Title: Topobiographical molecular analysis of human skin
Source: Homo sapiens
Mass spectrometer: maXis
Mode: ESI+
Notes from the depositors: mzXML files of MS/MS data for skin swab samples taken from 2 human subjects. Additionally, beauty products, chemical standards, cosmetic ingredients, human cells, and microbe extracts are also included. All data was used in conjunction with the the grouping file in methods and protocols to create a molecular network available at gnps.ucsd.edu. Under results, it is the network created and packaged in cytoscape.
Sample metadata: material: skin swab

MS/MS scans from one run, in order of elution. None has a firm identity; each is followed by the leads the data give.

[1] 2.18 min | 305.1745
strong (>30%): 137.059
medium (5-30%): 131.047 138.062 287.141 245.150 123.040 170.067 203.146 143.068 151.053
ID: Tentative composition C18H25O4+.
Assigned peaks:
  131.047 C9H7O+
  137.059 C8H9O2+
  143.068 C7H11O3+
  151.053 C12H7+
  245.150 C16H21O2+ (C2H4O2 lost)

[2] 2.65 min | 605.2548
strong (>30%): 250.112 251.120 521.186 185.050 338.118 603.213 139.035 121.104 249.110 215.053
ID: Tentative composition C29H42NaO12+. Another ion of the same compound would help confirm this.

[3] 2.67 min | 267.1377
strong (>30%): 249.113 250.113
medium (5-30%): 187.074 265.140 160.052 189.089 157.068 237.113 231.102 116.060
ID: Reads as metal adduct ion.

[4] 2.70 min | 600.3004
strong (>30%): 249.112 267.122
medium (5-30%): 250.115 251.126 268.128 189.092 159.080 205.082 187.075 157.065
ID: Tentative composition C29H46NO12+. This scan alone may not settle the call.
Assigned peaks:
  157.065 C11H9O+
  159.080 C11H11O+
  187.075 C12H11O2+
  249.112 C14H17O4+
  251.126 C14H19O4+
  267.122 C14H19O5+

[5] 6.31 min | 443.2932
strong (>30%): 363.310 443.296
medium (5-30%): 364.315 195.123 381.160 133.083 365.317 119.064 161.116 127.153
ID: Ion C22H44NaO7+, likely [M+Na]+ of C22H44O7; structure open. Another ion of the same compound would help confirm this.
Assigned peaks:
  133.083 C6H13O3+
  161.116 C8H17O3+
  195.123 C8H19O5+
  363.310 C20H43O5+ (C2HNaO2 lost)
  443.296 C22H44NaO7+ precursor

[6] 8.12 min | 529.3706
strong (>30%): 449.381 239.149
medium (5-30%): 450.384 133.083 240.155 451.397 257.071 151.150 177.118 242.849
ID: Tentative composition C33H51O5+. The selected precursor is its M+2 isotope peak.

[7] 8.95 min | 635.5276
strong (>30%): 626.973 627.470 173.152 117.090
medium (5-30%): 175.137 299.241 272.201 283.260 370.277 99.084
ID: Tentative composition C39H71O6+. This scan alone may not settle the call.
